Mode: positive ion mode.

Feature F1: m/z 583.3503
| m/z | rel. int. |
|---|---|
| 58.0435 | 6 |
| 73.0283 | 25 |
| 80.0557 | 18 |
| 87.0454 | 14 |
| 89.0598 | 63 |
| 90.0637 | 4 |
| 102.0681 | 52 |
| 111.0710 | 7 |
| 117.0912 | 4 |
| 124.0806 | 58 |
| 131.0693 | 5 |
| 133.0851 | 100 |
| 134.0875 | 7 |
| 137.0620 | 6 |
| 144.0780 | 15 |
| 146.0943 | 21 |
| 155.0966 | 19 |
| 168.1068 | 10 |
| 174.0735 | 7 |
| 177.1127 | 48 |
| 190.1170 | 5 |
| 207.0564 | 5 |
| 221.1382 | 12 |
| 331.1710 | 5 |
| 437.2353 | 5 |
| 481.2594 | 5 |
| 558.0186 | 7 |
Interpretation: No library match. Formula: undetermined. Small ions: 89.0598 C4H9O2+, 73.0283 C3H5O2+. Elutes at 5.5 min.

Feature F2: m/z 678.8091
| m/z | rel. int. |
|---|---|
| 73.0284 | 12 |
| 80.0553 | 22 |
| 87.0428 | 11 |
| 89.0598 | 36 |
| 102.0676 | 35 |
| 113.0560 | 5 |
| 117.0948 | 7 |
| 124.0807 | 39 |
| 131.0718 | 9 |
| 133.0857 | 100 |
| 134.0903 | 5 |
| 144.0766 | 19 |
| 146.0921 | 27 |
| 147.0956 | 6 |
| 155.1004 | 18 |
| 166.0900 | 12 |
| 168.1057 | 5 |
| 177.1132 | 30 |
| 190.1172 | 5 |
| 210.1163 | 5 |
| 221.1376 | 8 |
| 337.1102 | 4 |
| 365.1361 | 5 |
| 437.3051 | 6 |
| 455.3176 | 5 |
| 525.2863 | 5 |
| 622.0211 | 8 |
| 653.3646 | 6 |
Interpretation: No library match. Formula: undetermined. Small ions: 146.0921 C5H12N3O2+, 144.0766 C5H10N3O2+, 89.0598 C4H9O2+, 73.0284 C3H5O2+. Elutes at 5.4 min.

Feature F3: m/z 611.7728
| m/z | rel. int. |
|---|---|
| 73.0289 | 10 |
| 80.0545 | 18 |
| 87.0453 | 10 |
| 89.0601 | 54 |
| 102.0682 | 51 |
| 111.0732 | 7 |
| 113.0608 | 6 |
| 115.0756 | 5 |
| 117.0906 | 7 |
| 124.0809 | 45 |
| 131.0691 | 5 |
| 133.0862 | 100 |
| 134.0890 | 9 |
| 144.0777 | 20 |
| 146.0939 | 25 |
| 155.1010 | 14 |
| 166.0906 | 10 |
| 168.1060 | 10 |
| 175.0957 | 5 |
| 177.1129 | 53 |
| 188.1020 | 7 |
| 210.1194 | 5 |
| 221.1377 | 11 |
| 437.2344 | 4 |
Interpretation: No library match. Formula: undetermined. Small ions: 133.0862 C6H13O3+, 113.0608 C6H9O2+, 89.0601 C4H9O2+, 73.0289 C3H5O2+. Elutes at 5.4 min.

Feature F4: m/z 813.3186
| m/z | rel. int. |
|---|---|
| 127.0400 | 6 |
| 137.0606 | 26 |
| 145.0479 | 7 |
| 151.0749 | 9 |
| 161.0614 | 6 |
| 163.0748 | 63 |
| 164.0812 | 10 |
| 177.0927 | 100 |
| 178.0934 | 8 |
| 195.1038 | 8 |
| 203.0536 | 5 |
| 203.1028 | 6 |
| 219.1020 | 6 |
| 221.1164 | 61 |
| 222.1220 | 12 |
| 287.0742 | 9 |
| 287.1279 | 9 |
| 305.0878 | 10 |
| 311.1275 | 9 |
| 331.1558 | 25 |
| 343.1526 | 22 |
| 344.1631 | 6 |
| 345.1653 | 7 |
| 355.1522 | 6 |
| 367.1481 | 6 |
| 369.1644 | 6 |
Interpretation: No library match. Formula: undetermined. Small ions: 164.0812 C8H10N3O+, 137.0606 C8H9O2+, 127.0400 C6H7O3+. Elutes at 4.1 min.

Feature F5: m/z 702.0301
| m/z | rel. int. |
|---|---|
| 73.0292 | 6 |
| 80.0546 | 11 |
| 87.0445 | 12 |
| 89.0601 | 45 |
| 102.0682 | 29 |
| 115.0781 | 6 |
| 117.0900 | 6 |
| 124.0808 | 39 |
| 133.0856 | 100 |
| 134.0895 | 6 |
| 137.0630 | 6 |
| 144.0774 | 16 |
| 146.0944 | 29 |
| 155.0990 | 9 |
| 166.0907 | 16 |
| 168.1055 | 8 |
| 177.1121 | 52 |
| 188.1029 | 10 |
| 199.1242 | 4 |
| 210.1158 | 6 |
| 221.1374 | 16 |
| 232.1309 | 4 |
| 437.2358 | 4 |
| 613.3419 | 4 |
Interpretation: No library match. Formula: undetermined. Small ions: 89.0601 C4H9O2+, 87.0445 C4H7O2+, 73.0292 C3H5O2+. Elutes at 5.4 min.

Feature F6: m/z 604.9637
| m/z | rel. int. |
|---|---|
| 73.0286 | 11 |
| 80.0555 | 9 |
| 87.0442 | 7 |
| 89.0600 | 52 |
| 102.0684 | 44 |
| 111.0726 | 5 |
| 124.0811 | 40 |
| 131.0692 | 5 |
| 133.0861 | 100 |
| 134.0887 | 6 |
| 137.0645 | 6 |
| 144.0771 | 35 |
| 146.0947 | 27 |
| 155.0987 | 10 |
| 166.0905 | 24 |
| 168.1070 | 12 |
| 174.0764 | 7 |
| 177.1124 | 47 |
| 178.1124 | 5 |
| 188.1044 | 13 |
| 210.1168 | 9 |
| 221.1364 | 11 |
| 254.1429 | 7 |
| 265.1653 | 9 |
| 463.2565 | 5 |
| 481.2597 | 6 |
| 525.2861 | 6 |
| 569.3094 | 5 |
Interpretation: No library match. Formula: undetermined. Small ions: 89.0600 C4H9O2+, 87.0442 C4H7O2+, 73.0286 C3H5O2+. Elutes at 5.3 min.

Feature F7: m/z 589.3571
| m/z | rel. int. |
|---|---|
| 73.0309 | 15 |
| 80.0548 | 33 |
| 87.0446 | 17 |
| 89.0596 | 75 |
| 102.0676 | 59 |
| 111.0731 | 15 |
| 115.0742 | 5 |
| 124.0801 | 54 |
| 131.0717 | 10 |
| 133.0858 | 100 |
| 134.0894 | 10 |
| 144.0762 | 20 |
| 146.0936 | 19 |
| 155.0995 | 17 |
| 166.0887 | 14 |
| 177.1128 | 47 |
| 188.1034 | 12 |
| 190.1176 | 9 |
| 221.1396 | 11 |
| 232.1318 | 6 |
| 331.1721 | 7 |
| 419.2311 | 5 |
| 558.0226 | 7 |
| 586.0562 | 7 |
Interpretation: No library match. Formula: undetermined. Small ions: 144.0762 C5H10N3O2+, 89.0596 C4H9O2+, 87.0446 C4H7O2+. Elutes at 5.3 min.

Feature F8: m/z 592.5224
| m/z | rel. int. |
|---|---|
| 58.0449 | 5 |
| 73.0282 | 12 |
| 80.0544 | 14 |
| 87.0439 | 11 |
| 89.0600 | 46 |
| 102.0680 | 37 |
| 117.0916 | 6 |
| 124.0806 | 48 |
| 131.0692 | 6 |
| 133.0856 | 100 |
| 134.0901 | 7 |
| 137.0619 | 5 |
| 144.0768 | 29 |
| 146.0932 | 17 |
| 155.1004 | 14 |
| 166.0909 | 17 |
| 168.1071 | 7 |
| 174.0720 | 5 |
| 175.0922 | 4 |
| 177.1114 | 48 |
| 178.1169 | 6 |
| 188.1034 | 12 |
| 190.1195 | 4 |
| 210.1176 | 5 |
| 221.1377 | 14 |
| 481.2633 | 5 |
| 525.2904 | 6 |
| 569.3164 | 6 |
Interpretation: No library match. Formula: undetermined. Small ions: 144.0768 C5H10N3O2+, 117.0916 C6H13O2+, 89.0600 C4H9O2+, 87.0439 C4H7O2+, 73.0282 C3H5O2+. Elutes at 5.5 min.

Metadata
Source given for the study: food metagenome
MS platform: maXis
Sample metadata: setting: solid material, frozen; food category: food_source_plant; method: C18 reverse phase UHPLC, ESI positive, Bruker maXis impact HD; extract: ethanol-water (19:1); material: Marmalade_all_flavors
Project: GFOP - Food - Beverage - Data set 1
Keywords: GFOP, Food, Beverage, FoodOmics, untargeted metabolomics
